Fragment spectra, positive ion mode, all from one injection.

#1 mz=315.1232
peakList = [(77.038, 364), (91.054, 280), (95.084, 399), (97.105, 399), (105.033, 3096, "C7H5O+"), (111.080, 343), (135.119, 287), (136.100, 294), (149.060, 10000, "C9H9O2+ (loss of C9H10O3)"), (150.063, 1456), (167.107, 280), (213.020, 280), (215.101, 378), (218.087, 287), (247.132, 280), (248.072, 308), (298.216, 301), (311.084, 301)]
Assignment: Tentatively Diethylene glycol dibenzoate, O=C(OCCOCCOC(=O)c1ccccc1)c1ccccc1 or a related isomer (C18H18O5, [M+H]+). A better scan would help confirm this. RT 4.0 min.
Ranked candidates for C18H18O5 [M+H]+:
Diethylene glycol dibenzoate, O=C(OCCOCCOC(=O)c1ccccc1)c1ccccc1, p=40%
not listed, p=60%

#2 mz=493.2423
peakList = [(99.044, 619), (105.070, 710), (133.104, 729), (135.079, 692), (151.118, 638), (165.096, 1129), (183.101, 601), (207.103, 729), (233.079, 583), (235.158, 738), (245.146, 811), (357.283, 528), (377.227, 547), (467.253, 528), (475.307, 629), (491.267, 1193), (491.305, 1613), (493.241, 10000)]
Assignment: Best ion formula, uncertain: C24H38NaO9+. This ion alone may not settle the call. RT 4.0 min.

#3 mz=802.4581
peakList = [(83.049, 614, "C5H7O+"), (95.050, 650, "C6H7O+"), (97.065, 211), (113.060, 4324, "C6H9O2+"), (114.061, 417), (123.080, 1036, "C8H11O+"), (127.076, 286), (144.102, 486, "C7H14NO2+"), (226.107, 381), (233.154, 291), (244.119, 10000, "C11H18NO5+"), (245.121, 1223), (608.341, 484)]
Assignment: Likely formula C40H67NO15 ([M+H]+, ion C40H68NO15+). RT 4.1 min.

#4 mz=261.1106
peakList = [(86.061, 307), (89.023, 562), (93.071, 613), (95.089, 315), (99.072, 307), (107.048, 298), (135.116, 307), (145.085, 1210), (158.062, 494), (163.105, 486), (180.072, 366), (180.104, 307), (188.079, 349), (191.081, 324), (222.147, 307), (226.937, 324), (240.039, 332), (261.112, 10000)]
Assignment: Small ions: 135.116 C10H15+, 86.061 C4H8NO+. RT 4.1 min.

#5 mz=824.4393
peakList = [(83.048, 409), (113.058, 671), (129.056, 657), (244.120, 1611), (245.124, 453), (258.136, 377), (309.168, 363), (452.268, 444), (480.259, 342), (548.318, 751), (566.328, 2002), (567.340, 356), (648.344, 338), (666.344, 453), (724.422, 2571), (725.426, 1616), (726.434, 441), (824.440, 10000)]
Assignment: Best ion formula, uncertain: C40H67NNaO15+. This ion alone may not settle the call. RT 4.1 min.

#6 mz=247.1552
peakList = [(79.058, 1396), (86.060, 1345), (89.024, 10000, "C3H5O3+ (loss of C9H18O2)"), (93.071, 888), (107.034, 1168, "C3H7O4+ (loss of C9H16O)"), (107.089, 990), (112.990, 964), (128.031, 1498), (137.095, 1117), (145.086, 2615, "C7H13O3+ (loss of C5H10O2)"), (146.091, 1015), (167.019, 964), (173.015, 1015), (179.020, 1117), (197.017, 964), (198.114, 863), (201.062, 888), (229.131, 1142)]
Assignment: Best ion formula, uncertain: C12H23O5+. RT 4.1 min.
Ranked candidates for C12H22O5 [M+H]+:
butyl 2-(2-butoxy-2-oxoethoxy)acetate, CCCCOC(=O)COCC(=O)OCCCC, p=10%
dibutyl (s)-malate, CCCCOC(=O)CC(O)C(=O)OCCCC, p=4%
not listed, p=86%

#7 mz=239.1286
peakList = [(79.052, 991), (81.072, 944), (100.078, 1250), (105.034, 6885, "C7H5O+ (loss of C6H14O3)"), (106.036, 2477), (161.096, 920, "C11H13O+ (loss of C2H6O3)"), (163.076, 10000, "C10H11O2+ (loss of C3H8O2)"), (164.078, 1108), (164.148, 1155), (167.034, 944, "C8H7O4+ (loss of C5H12)"), (193.098, 2854), (194.157, 991), (196.981, 1155), (199.094, 1273), (220.088, 1014), (225.084, 1085), (231.108, 1014), (237.115, 896)]
Assignment: Likely formula C13H18O4 ([M+H]+, ion C13H19O4+). Likely class: Benzene and substituted derivatives. RT 4.1 min.

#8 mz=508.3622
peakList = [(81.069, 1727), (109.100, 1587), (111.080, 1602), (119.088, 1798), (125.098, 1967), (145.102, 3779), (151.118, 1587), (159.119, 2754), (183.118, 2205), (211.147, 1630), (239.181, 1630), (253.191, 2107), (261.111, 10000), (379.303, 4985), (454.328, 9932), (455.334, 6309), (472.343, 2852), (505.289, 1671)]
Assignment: Best ion formula, uncertain: C29H50NO6+. A better scan would help confirm this. RT 4.2 min.

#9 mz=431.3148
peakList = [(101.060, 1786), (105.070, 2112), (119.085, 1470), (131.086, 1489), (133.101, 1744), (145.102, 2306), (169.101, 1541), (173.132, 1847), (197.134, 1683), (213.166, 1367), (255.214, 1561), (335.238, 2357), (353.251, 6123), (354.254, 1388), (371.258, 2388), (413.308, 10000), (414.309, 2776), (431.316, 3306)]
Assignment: The ion is C27H43O4+. A better scan would help confirm this. RT 4.2 min.

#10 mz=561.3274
peakList = [(83.086, 2886, "C6H11+"), (97.099, 3145), (125.097, 8145, "C8H13O+"), (189.112, 5000, "C9H17O4+"), (213.113, 4485, "C11H17O4+"), (227.128, 9946, "C12H19O4+"), (227.164, 2705, "C13H23O3+"), (245.140, 5542, "C12H21O5+"), (355.216, 5439), (373.224, 6211, "C19H33O7+ (loss of C9H16O4)"), (374.226, 4485), (387.241, 6133), (401.219, 5850), (415.234, 3169, "C21H35O8+ (loss of C7H14O3)"), (525.304, 4021, "C28H45O9+ (loss of 2 H2O)"), (526.308, 3530), (543.315, 10000, "C28H47O10+ (loss of H2O)"), (559.321, 5181)]
Assignment: Best ion formula, uncertain: C28H49O11+. RT 4.2 min.

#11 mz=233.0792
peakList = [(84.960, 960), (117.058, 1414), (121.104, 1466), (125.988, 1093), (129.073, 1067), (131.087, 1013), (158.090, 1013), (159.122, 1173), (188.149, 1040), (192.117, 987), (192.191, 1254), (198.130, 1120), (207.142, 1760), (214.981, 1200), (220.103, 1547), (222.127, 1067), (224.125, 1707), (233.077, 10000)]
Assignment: Best ion formula, uncertain: C11H14NaO4+. A better scan would help confirm this. Some main peaks are unassigned, so the spectrum may be mixed. RT 4.3 min.

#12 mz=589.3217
peakList = [(83.086, 2469, "C6H11+"), (97.101, 3047, "C7H13+"), (107.085, 1804, "C8H11+"), (111.080, 1437, "C7H11O+"), (125.097, 2253, "C8H13O+"), (157.087, 2043, "C8H13O3+"), (171.100, 1893), (189.112, 2500, "C9H17O4+"), (213.113, 4236, "C11H17O4+"), (227.128, 10000, "C12H19O4+"), (383.207, 5923, "C20H31O7+"), (397.226, 2874), (401.219, 9604, "C20H33O8+ (loss of C9H16O4)"), (402.228, 2125), (415.233, 3533, "C21H35O8+ (loss of C8H14O4)"), (553.301, 4094, "C29H45O10+ (loss of 2 H2O)"), (571.311, 4192, "C29H47O11+ (loss of H2O)"), (572.315, 1609)]
Assignment: Best ion formula, uncertain: C29H49O12+. RT 4.3 min.

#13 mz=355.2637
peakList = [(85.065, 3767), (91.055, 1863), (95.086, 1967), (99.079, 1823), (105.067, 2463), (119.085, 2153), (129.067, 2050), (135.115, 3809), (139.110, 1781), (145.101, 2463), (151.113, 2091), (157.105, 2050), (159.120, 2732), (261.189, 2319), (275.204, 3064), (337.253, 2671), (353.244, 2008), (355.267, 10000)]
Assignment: Neutral losses: H2O to 337.253. Small ions: 145.101 C11H13+, 119.085 C9H11+, 95.086 C7H11+, 91.055 C7H7+. RT 4.3 min.

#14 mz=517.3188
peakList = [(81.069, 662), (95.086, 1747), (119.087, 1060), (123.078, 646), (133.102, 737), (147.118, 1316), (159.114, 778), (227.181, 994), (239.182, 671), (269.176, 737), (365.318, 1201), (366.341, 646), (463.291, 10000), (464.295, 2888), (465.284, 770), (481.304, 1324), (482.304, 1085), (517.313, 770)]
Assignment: Best ion formula, uncertain: C30H45O7+. RT 4.3 min.

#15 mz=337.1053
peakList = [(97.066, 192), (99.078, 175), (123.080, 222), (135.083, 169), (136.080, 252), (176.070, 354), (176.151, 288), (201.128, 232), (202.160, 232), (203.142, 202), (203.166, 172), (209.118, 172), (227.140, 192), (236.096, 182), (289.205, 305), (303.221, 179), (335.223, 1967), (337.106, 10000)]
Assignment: The ion is C18H18NaO5+. This ion alone may not settle the call. RT 4.3 min.

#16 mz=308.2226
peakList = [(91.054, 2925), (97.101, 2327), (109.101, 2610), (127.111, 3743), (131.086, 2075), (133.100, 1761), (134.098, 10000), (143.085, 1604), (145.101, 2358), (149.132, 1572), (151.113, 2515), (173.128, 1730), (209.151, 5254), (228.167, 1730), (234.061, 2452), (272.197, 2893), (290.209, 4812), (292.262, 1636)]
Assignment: Best ion formula, uncertain: C18H30NO3+. Some main peaks are unassigned, so the spectrum may be mixed. RT 4.3 min.

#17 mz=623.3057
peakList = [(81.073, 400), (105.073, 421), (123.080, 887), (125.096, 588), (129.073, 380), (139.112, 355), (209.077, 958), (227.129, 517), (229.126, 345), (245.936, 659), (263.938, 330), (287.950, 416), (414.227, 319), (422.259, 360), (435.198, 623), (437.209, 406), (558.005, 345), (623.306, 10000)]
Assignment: Small ions: 139.112 C9H15O+, 125.096 C8H13O+, 123.080 C8H11O+. RT 4.4 min.

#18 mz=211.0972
peakList = [(94.067, 883), (95.069, 588), (97.990, 536), (99.046, 588), (105.033, 7458, "C7H5O+ (loss of C4H10O3)"), (106.037, 762), (107.073, 2612), (114.091, 658), (119.088, 571), (121.065, 588, "C8H9O+ (loss of C3H6O3)"), (129.009, 934), (133.019, 536), (140.068, 952), (149.060, 10000, "C9H9O2+ (loss of C2H6O2)"), (153.162, 554), (164.145, 1851), (177.953, 848), (187.106, 883)]
Assignment: Likely formula C11H14O4 ([M+H]+, ion C11H15O4+). RT 4.4 min.
Ranked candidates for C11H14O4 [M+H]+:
2-(2-Hydroxyethoxy)ethyl benzoate, O=C(OCCOCCO)c1ccccc1, p=39%
not listed, p=61%

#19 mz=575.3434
peakList = [(83.086, 1219, "C6H11+"), (97.101, 3262, "C7H13+"), (107.085, 1284, "C8H11+"), (125.096, 3904, "C8H13O+"), (171.103, 2217), (189.114, 3098), (227.129, 10000), (245.140, 3372), (369.228, 5264, "C20H33O6+"), (387.239, 9473, "C20H35O7+ (loss of C9H16O4)"), (388.241, 1809), (397.222, 1346, "C21H33O7+ (loss of C8H18O4)"), (415.233, 5015, "C21H35O8+ (loss of C8H16O3)"), (416.239, 1375), (539.324, 3958, "C29H47O9+ (loss of 2 H2O)"), (540.328, 1255), (557.333, 5747, "C29H49O10+ (loss of H2O)"), (558.331, 1711)]
Assignment: The ion is C29H51O11+. Likely class: Glycerolipids. RT 4.4 min.

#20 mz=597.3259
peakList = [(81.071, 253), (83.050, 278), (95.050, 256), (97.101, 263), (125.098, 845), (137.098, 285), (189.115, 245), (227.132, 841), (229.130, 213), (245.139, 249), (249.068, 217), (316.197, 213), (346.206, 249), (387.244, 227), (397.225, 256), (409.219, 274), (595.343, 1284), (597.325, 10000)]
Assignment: The ion is C29H50NaO11+. This ion alone may not settle the call. RT 4.4 min.

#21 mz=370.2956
peakList = [(85.028, 7314, "C4H5O2+"), (86.032, 398), (91.054, 398, "C7H7+"), (95.088, 295), (105.070, 305, "C8H9+"), (121.101, 406, "C9H13+"), (123.116, 260), (129.067, 247), (131.087, 292), (144.103, 303), (145.104, 313), (191.181, 417), (199.151, 257), (209.194, 273), (247.174, 271), (311.224, 1077), (355.267, 1245), (370.296, 10000, "C21H40NO4+ (precursor)")]
Assignment: The ion is C21H40NO4+. A better scan would help confirm this. RT 4.4 min.

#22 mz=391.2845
peakList = [(81.069, 1140, "C6H9+"), (85.027, 1482), (95.086, 581, "C7H11+"), (115.052, 618), (119.088, 499), (121.100, 663), (133.101, 656, "C10H13+"), (135.118, 514, "C10H15+"), (145.101, 991, "C11H13+"), (157.099, 529), (201.163, 693), (211.151, 566), (337.252, 819, "C24H33O+ (loss of 3 H2O)"), (355.264, 10000, "C24H35O2+ (loss of 2 H2O)"), (356.269, 1646), (357.246, 506), (373.275, 849, "C24H37O3+ (loss of H2O)"), (389.168, 1295)]
Assignment: Likely formula C24H38O4 ([M+H]+, ion C24H39O4+). Likely class: Steroids and steroid derivatives. RT 4.4 min.

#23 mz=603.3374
peakList = [(83.085, 1152, "C6H11+"), (97.101, 2510, "C7H13+"), (125.097, 3486, "C8H13O+"), (153.091, 1305, "C9H13O2+"), (171.102, 1587, "C9H15O3+"), (189.113, 1847, "C9H17O4+"), (227.129, 10000, "C12H19O4+"), (228.132, 1464), (379.212, 819, "C21H31O6+"), (397.222, 7158, "C21H33O7+"), (398.224, 1931), (415.233, 9336, "C21H35O8+ (loss of C9H16O4)"), (416.236, 2083), (549.311, 1381), (567.317, 2905, "C30H47O10+ (loss of 2 H2O)"), (568.320, 1277), (585.326, 3777, "C30H49O11+ (loss of H2O)"), (586.333, 1288, "C30H50O11+•")]
Assignment: Best ion formula, uncertain: C30H51O12+. RT 4.5 min.

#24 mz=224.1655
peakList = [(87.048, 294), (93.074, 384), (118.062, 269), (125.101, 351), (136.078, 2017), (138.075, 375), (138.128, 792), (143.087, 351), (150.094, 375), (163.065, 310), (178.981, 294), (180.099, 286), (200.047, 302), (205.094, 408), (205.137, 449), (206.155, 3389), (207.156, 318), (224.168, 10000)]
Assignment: Neutral losses: H2O to 206.155. Small ions: 138.128 C9H16N+. RT 4.5 min.

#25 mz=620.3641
peakList = [(83.086, 1042, "C6H11+"), (97.099, 2620), (107.086, 1160, "C8H11+"), (125.096, 4841, "C8H13O+"), (153.093, 1296), (171.103, 2112), (189.113, 1823), (211.095, 1323), (227.128, 10000, "C12H19O4+"), (228.129, 1532), (397.220, 3662), (398.224, 1242), (415.233, 6045, "C21H35O8+"), (416.228, 1622, "C20H34NO8+"), (567.319, 1923, "C30H47O10+ (loss of 2 H2O + NH3)"), (585.330, 3428, "C30H49O11+ (loss of H2O + NH3)"), (586.331, 1025), (617.358, 1323)]
Assignment: Best ion formula, uncertain: C30H54NO12+. RT 4.5 min.

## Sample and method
Source: Homo sapiens
MS platform: maXis
Study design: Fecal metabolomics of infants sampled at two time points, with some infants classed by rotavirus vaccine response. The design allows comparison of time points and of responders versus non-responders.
Material: stool
Extract: ethanol extraction
Clinical group: rotavirus vaccine non-responder
Recent antibiotic use: <1 week
Title: CMI - UVA Fecal Metabolomics 10.11.2018
MassIVE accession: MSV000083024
